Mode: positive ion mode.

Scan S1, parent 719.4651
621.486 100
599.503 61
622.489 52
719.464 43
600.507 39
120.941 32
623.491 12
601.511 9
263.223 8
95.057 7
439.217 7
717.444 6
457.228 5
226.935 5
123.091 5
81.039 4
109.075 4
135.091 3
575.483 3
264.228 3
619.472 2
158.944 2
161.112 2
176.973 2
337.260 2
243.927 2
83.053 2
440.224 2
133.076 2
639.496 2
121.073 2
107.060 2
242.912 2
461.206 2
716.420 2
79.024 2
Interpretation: Tentatively the lipid PA 36:4 (C39H69O8P, [M+Na]+). Observed at 9.3 min.
Annotated peaks: 263.223: C14H31O4+; 599.503: C37H68NaO4+ loss of C2HO4P; 621.486: C39H66NaO4+ loss of H3PO4; 719.464: C39H69NaO8P+ precursor

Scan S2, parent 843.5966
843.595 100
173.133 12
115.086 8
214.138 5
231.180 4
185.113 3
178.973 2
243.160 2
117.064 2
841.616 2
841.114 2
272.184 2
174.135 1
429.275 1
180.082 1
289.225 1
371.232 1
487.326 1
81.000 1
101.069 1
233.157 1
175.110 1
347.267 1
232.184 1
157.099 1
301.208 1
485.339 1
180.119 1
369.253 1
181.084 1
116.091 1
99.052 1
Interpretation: Small ions: 173.133 C13H17+, 115.086 C5H11N2O+. Observed at 8.5 min.

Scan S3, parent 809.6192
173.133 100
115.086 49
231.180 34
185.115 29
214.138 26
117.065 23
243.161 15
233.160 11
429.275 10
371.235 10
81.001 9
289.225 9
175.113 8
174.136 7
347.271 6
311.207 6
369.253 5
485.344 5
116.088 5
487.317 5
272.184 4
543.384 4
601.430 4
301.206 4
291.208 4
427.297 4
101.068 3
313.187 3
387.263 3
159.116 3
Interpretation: Small ions: 173.133 C13H17+, 117.065 C4H9N2O2+, 115.086 C5H11N2O+. Observed at 8.4 min.

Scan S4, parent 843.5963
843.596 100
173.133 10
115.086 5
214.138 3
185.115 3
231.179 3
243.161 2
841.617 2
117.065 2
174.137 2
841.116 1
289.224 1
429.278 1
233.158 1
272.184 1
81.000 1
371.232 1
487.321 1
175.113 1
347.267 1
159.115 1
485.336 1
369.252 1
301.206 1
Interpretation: Small ions: 173.133 C13H17+, 117.065 C4H9N2O2+. Observed at 8.6 min.

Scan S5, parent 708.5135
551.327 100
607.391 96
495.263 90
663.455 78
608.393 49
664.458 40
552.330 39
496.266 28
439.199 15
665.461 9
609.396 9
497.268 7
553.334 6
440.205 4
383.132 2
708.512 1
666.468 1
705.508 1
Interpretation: Mass differences fit C2H7N to 663.455. Tentative formulas, best first: C37H76NO7P2+ (71% of fragment height). Observed at 8.5 min.

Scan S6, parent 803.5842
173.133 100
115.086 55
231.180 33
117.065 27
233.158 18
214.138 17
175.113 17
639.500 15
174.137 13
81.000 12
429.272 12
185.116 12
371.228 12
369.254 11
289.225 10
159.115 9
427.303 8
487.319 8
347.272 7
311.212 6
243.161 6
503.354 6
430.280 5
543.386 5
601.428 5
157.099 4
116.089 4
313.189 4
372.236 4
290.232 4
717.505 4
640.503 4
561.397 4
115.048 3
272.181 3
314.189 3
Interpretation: Small ions: 173.133 C13H17+, 117.065 C4H9N2O2+, 115.086 C5H11N2O+. Observed at 8.3 min.

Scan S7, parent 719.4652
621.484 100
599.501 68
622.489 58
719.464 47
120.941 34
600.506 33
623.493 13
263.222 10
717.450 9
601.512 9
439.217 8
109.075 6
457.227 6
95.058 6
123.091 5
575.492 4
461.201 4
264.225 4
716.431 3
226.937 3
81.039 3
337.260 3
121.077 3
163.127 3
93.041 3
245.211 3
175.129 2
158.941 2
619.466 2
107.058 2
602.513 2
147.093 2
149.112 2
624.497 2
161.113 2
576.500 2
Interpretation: Tentatively the lipid PA 36:4 (C39H69O8P, [M+Na]+). Observed at 9.2 min.
Annotated peaks: 263.222: C14H31O4+; 599.501: C37H68NaO4+ loss of C2HO4P; 621.484: C39H66NaO4+ loss of H3PO4; 719.464: C39H69NaO8P+ precursor

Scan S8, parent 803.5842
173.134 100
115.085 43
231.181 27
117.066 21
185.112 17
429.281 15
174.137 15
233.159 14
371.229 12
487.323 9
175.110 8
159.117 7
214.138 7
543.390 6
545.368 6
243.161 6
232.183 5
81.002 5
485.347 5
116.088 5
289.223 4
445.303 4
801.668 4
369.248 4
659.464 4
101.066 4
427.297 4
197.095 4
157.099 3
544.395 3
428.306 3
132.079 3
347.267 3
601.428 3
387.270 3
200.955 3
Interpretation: Small ions: 159.117 C12H15+, 117.066 C4H9N2O2+. Observed at 8.4 min.

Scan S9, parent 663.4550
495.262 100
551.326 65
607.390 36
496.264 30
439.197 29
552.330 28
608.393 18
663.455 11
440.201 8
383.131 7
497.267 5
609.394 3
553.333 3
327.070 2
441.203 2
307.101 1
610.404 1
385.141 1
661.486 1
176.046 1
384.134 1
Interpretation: Tentative composition C42H64O4P+. Another ion of the same compound would help confirm this. Observed at 8.5 min.

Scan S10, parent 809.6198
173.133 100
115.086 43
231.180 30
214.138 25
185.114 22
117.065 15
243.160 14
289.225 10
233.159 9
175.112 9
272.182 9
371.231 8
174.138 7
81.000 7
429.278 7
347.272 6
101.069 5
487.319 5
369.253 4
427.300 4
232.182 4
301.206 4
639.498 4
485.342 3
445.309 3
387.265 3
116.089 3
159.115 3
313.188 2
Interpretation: Small ions: 173.133 C13H17+, 117.065 C4H9N2O2+, 115.086 C5H11N2O+. Observed at 8.3 min.

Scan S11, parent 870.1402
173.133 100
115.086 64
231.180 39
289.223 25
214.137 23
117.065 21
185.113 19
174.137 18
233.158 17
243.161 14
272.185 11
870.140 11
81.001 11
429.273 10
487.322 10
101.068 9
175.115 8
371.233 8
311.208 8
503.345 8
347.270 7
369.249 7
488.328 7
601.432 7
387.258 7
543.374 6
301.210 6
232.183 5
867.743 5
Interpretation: Small ions: 173.133 C13H17+, 117.065 C4H9N2O2+. Observed at 8.8 min.

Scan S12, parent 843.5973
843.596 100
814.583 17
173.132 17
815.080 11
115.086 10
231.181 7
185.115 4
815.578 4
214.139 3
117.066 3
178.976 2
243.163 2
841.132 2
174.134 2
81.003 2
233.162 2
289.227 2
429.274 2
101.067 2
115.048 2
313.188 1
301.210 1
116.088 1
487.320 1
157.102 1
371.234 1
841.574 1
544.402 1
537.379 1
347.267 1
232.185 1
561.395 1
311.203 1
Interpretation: Small ions: 173.132 C13H17+, 117.066 C4H9N2O2+. Observed at 8.4 min.

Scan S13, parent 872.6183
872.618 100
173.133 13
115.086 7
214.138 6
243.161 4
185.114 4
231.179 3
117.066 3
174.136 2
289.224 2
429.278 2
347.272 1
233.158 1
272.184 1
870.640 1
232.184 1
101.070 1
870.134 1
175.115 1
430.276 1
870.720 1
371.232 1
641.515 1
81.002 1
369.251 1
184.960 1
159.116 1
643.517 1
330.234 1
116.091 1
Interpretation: Small ions: 173.133 C13H17+, 117.066 C4H9N2O2+. Observed at 8.8 min.

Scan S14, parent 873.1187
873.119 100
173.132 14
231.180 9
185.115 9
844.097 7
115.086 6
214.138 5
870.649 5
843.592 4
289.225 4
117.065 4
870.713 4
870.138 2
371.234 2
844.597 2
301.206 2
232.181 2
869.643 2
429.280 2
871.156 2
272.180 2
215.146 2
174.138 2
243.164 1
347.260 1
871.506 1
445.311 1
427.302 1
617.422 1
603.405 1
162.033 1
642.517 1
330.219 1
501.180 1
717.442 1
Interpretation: Small ions: 173.132 C13H17+, 115.086 C5H11N2O+. Observed at 8.7 min.

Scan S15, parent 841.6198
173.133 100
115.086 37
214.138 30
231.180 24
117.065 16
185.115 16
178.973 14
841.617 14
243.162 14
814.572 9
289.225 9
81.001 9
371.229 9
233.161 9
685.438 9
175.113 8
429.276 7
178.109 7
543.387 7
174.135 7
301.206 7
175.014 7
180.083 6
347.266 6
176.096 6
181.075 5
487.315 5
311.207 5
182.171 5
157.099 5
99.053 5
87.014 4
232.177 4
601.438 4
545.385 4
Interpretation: Small ions: 173.133 C13H17+, 115.086 C5H11N2O+. Observed at 8.4 min.

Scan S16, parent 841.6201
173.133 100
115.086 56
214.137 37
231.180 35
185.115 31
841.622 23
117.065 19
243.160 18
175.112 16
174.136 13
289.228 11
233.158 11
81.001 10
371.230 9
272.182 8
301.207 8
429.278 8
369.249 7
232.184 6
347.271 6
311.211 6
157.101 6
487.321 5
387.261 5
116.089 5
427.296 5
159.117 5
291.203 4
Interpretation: Small ions: 173.133 C13H17+, 159.117 C12H15+, 157.101 C12H13+, 117.065 C4H9N2O2+. Observed at 8.6 min.

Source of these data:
Species named by the depositors: Several mushrooms species
Mass spectrometer: impact HD
Material: mushroom fruiting body tissue
Setting: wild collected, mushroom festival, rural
Extract: methanol
Study: Mount Pisgah Mushrooms 2019 Samples
